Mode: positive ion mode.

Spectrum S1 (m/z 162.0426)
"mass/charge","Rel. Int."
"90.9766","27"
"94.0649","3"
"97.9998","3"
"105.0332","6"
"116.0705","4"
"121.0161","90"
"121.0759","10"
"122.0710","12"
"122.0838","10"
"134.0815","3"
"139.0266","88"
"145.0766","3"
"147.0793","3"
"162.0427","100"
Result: No confident formula. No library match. Observed at 424 s.

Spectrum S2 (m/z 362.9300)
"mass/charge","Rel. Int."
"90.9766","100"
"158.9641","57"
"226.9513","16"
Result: Probably not a sample metabolite as such: salt cluster ion, C2H9O10SNa6+. Observed at 425 s.

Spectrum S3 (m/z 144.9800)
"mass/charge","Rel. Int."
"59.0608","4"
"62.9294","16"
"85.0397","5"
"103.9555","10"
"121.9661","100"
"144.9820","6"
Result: Reads as inorganic or metal-containing ion. This scan alone may not settle the call. Observed at 425 s.

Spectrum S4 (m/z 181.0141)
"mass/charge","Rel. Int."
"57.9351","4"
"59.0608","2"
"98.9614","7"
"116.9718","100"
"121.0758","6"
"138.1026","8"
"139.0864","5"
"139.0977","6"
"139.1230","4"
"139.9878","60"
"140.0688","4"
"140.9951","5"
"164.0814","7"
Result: Reads as inorganic or metal-containing ion. Observed at 428 s.

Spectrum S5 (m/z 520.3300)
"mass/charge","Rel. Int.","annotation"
"64.9776","3",""
"77.9885","2",""
"80.9480","24",""
"87.0441","12","C4H7O2+"
"89.0597","100","C4H9O2+"
"90.9766","37",""
"118.8963","3",""
"133.0860","61","C6H13O3+"
"158.9643","12",""
"177.1122","12","C8H17O4+"
"216.9229","18",""
"218.7435","3",""
"226.9529","11",""
"517.2509","3",""
Result: Likely undecaethylene glycol, OCCOCCOCCOCCOCCOCCOCCOCCOCCOCCOCCO or a close isomer (C22H46O12, [M+NH4]+). Class: Organooxygen compounds. Observed at 428 s.
Structure candidates for C22H46O12 [M+NH4]+, most likely first: undecaethylene glycol, OCCOCCOCCOCCOCCOCCOCCOCCOCCOCCOCCO: 0.46; other: 0.54

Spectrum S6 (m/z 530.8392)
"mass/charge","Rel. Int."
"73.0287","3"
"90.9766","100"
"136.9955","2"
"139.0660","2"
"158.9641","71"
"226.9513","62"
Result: Probably not a sample metabolite as such: salt cluster ion, C5H9O12Cl2Na7K+. Observed at 429 s.

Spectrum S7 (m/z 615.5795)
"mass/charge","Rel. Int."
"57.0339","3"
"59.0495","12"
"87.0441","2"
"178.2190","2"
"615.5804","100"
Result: Reads as inorganic or metal-containing ion. This scan alone may not settle the call. Observed at 431 s.

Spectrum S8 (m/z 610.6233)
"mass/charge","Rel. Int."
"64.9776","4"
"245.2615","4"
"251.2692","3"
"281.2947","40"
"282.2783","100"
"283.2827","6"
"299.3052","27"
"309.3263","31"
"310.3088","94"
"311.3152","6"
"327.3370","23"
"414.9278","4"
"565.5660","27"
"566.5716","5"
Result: Neutral losses: C2H7N to 565.5660. Ranked ion formulas (unconfirmed): C38H80N3O2+, score 0.73. If right, neutral C38H79N3O2, [M+H]+. If C38H80N3O2+: fragment formulas: 565.5660 C36H73N2O2+, 327.3370 C20H43N2O+, 310.3088 C20H40NO+, 309.3263 C20H41N2+, 299.3052 C18H39N2O+, 282.2783 C18H36NO+, 281.2947 C18H37N2+. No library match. Observed at 431 s.

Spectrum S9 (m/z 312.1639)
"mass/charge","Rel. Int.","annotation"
"73.0286","100","C3H5O2+"
"87.0439","10","C4H7O2+"
"89.0597","58","C4H9O2+"
"90.9766","15",""
"94.9912","2",""
"99.8992","2",""
"133.0858","40","C6H13O3+"
"239.1485","45","C10H23O6+ (loss of C2H3NO2)"
"267.1437","4",""
Result: Likely formula C12H22O8 ([M+NH4]+, ion C12H26NO8+). Observed at 434 s.
Structure candidates for C12H22O8 [M+NH4]+, most likely first: O=COCCOCCOCCOCCOCCOC=O (in silico): 0.18; other: 0.82

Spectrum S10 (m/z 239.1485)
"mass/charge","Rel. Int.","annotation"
"73.0286","48","C3H5O2+"
"87.0440","7","C4H7O2+"
"89.0597","100","C4H9O2+"
"107.0701","5","C4H11O3+"
"133.0858","46","C6H13O3+"
"175.0962","4","C8H15O4+ (loss of C2H8O2)"
"177.1123","2",""
"195.1226","24","C8H19O5+ (loss of C2H4O)"
"223.1176","4",""
"239.1493","5","C10H23O6+ (precursor)"
Result: [M+H]+ of C10H22O6, probably pentaethylene glycol, OCCOCCOCCOCCOCCO. Class: Organooxygen compounds. Observed at 434 s.
Structure candidates for C10H22O6 [M+H]+, most likely first: pentaethylene glycol, OCCOCCOCCOCCOCCO: 0.88; other: 0.12

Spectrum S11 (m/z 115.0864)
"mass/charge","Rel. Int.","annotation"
"56.0499","28","C3H6N+ (loss of C2H5NO)"
"59.0608","32","C2H7N2+ (loss of C3H4O)"
"60.0448","5","C2H6NO+ (loss of C3H5N)"
"70.0653","3",""
"72.0809","3",""
"73.0762","100","C3H9N2+ (loss of C2H2O)"
"74.0602","12","C3H8NO+ (loss of C2H3N)"
"74.0965","3",""
"115.0867","9","C5H11N2O+ (precursor)"
Result: Likely formula C5H10N2O ([M+H]+, ion C5H11N2O+). Observed at 437 s.
Structure candidates for C5H10N2O [M+H]+, most likely first: N-(1-aminopropylidene)acetamide, CCC(N)=NC(C)=O: 0.10; N-ethanimidoyl-N-methylacetamide, CC(=N)N(C)C(C)=O: 0.05; other: 0.85

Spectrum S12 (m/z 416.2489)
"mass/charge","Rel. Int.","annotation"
"73.0286","86","C3H5O2+"
"80.9480","28",""
"87.0440","3",""
"89.0597","100","C4H9O2+"
"90.9765","2",""
"133.0858","65","C6H13O3+"
"161.0800","2",""
"177.1119","19","C8H17O4+"
"205.1058","3",""
"283.1742","2",""
"371.2267","14","C16H35O9+ (loss of CH3NO)"
"399.2234","4",""
Result: Likely formula C17H34O10 ([M+NH4]+, ion C17H38NO10+). Observed at 438 s.
Structure candidates for C17H34O10 [M+NH4]+, most likely first: O=COCCOCCOCCOCCOCCOCCOCCOCCO (in silico): 0.21; other: 0.79

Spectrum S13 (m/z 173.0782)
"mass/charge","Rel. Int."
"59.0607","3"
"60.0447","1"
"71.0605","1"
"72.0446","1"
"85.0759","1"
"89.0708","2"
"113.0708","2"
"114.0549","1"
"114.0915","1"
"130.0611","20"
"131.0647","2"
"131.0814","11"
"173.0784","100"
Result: Fragments with one fitting formula: 131.0814 C5H11N2O2+, 113.0708 C5H9N2O+. No confident formula. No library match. Observed at 438 s.

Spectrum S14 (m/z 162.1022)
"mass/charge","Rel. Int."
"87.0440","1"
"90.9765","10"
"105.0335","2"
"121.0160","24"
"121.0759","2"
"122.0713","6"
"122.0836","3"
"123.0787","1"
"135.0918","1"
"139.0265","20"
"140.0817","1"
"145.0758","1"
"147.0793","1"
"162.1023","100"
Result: Best ion formula, uncertain: C9H12N3+. The call may need more than this one scan. Observed at 438 s.

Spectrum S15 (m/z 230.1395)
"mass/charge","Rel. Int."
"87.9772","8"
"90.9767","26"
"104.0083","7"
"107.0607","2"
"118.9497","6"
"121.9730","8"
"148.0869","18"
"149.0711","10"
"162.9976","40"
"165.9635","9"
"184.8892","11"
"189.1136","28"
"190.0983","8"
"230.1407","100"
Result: Best ion formula, uncertain: C12H16N5+. This scan alone may not settle the call. Observed at 440 s.

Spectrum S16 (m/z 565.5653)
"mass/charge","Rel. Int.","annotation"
"89.0596","4",""
"90.9764","5",""
"142.9269","2",""
"278.1076","2",""
"281.2949","26","C18H37N2+"
"282.2782","100","C18H36NO+"
"283.2812","8",""
"299.3040","23","C18H39N2O+"
"309.3255","32","C20H41N2+"
"310.3090","94","C20H40NO+"
"311.3141","8",""
"327.3367","19","C20H43N2O+"
"521.2242","3",""
"565.5652","5","C36H73N2O2+ (precursor)"
Result: Likely N-[2-(hexadecanoylamino)ethyl]octadecanamide, CCCCCCCCCCCCCCCCCC(=O)NCCNC(=O)CCCCCCCCCCCCCCC or a close isomer (C36H72N2O2, [M+H]+). Class: Fatty Acyls. Observed at 440 s.
Structure candidates for C36H72N2O2 [M+H]+, most likely first: N-[2-(hexadecanoylamino)ethyl]octadecanamide, CCCCCCCCCCCCCCCCCC(=O)NCCNC(=O)CCCCCCCCCCCCCCC: 0.73; other: 0.27

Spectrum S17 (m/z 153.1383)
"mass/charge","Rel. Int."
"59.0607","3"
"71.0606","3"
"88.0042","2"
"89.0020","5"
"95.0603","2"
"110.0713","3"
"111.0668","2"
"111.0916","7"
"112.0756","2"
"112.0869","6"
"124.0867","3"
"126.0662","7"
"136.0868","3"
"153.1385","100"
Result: Best ion formula, uncertain: C9H17N2+. Observed at 441 s.

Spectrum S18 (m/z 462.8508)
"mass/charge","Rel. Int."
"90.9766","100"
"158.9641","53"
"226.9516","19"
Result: Probably not a sample metabolite as such: salt cluster ion, C4H8O10Cl2Na6K+. Observed at 441 s.

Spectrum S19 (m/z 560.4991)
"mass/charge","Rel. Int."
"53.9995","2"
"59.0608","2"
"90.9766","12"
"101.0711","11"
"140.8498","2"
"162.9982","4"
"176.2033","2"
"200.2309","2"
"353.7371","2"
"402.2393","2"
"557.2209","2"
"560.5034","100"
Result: Composition C34H67NNaO3+; not identified further. Another ion of the same compound would help confirm this. Observed at 443 s.

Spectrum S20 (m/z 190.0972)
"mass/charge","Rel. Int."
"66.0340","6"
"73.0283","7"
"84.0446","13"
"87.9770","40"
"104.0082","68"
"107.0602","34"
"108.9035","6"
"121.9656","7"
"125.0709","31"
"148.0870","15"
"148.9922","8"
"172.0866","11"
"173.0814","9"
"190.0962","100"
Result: Best ion formula, uncertain: C10H12N3O+. Observed at 444 s.

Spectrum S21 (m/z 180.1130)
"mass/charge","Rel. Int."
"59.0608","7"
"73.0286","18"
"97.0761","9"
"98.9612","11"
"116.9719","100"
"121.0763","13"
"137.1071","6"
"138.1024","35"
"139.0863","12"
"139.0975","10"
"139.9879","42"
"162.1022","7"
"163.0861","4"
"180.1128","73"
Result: Likely formula C9H13N3O ([M+H]+, ion C9H14N3O+). Observed at 445 s.

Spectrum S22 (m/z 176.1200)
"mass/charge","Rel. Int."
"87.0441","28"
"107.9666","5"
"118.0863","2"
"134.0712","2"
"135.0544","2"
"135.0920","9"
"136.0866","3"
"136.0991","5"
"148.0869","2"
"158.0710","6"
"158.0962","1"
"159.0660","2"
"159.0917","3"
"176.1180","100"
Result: Best ion formula, uncertain: C10H14N3+. Observed at 446 s.

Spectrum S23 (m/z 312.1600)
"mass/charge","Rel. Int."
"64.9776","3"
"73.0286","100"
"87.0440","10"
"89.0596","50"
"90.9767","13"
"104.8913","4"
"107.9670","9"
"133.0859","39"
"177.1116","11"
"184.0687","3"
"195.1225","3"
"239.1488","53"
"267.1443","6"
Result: Fragments with one fitting formula: 89.0596 C4H9O2+, 87.0440 C4H7O2+, 73.0286 C3H5O2+. Commonly read as 89.0596 (polyethylene glycol unit), though other structures fit. No confident formula. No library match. Observed at 447 s.

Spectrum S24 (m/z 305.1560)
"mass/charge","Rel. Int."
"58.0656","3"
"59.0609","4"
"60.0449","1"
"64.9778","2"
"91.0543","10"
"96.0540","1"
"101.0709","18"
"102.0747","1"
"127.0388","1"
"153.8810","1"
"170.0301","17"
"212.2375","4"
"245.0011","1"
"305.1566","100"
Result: Best ion formula, uncertain: C12H26NaO7+. Another ion of the same compound would help confirm this. Observed at 448 s.

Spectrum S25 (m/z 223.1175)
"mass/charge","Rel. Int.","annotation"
"73.0287","100","C3H5O2+"
"87.0442","3",""
"89.0597","57","C4H9O2+"
"107.0705","3",""
"133.0858","20","C6H13O3+ (loss of C3H6O3)"
"151.0964","3",""
"164.0819","3",""
"177.1126","3",""
"195.1232","10","C8H19O5+ (loss of CO)"
Result: Tentatively 2-[2-[2-(2-hydroxyethoxy)ethoxy]ethoxy]ethyl formate, O=COCCOCCOCCOCCO (C9H18O6, [M+H]+). Observed at 449 s.
Structure candidates for C9H18O6 [M+H]+, most likely first: 2-[2-[2-(2-hydroxyethoxy)ethoxy]ethoxy]ethyl formate, O=COCCOCCOCCOCCO: 0.54; other: 0.46

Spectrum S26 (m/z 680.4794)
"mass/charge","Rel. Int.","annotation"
"57.0704","24","C4H9+"
"100.0705","6",""
"137.1409","6",""
"327.0799","8",""
"383.1413","28","C22H24O4P+"
"386.3044","6",""
"405.7892","6",""
"439.2040","66","C26H32O4P+"
"440.2079","10",""
"495.2674","100","C30H40O4P+"
"496.2702","12",""
"551.3280","48","C34H48O4P+"
"607.3896","47","C38H56O4P+ (loss of C4H11N)"
"663.4524","11","C42H64O4P+ (loss of NH3)"
Result: [M+NH4]+ of C42H63O4P, probably Tris(2,4-di-tert-butylphenyl)phosphate, CC(C)(C)c1ccc(OP(=O)(Oc2ccc(C(C)(C)C)cc2C(C)(C)C)Oc2ccc(C(C)(C)C)cc2C(C)(C)C)c(C(C)(C)C)c1. Class: Organic phosphoric acids and derivatives. Observed at 453 s.
Structure candidates for C42H63O4P [M+NH4]+, most likely first: Tris(2,4-di-tert-butylphenyl)phosphate, CC(C)(C)c1ccc(OP(=O)(Oc2ccc(C(C)(C)C)cc2C(C)(C)C)Oc2ccc(C(C)(C)C)cc2C(C)(C)C)c(C(C)(C)C)c1: 0.84; other: 0.16

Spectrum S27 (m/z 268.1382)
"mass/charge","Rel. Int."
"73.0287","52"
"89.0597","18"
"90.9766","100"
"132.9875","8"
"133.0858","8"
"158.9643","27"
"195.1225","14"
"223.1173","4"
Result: Fragments with one fitting formula: 89.0597 C4H9O2+, 73.0287 C3H5O2+. Commonly read as 89.0597 (polyethylene glycol unit), though other structures fit. No confident formula. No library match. Observed at 454 s.

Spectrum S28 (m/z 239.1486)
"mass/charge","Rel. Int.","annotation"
"73.0287","44","C3H5O2+"
"87.0445","7","C4H7O2+"
"89.0597","100","C4H9O2+"
"133.0859","42","C6H13O3+"
"151.0973","4",""
"175.0974","4",""
"177.1131","2",""
"195.1227","28","C8H19O5+ (loss of C2H4O)"
"223.1190","4","C9H19O6+ (loss of CH4)"
"239.1507","6","C10H23O6+ (precursor)"
Result: [M+H]+ of C10H22O6, probably pentaethylene glycol, OCCOCCOCCOCCOCCO. Class: Organooxygen compounds. Observed at 457 s.
Structure candidates for C10H22O6 [M+H]+, most likely first: pentaethylene glycol, OCCOCCOCCOCCOCCO: 0.88; other: 0.12

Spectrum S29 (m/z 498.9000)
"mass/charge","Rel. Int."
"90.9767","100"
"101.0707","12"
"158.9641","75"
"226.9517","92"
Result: Probably not a sample metabolite as such: salt cluster ion, C7H3O10F6Na6+. Observed at 458 s.

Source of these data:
Source given for the study: environmental samples
Mass spectrometer: Q Exactive
Preparation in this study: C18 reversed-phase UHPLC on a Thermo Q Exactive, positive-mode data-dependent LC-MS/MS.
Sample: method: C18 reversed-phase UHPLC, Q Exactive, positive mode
Data set: EMP 500 Metabolomics
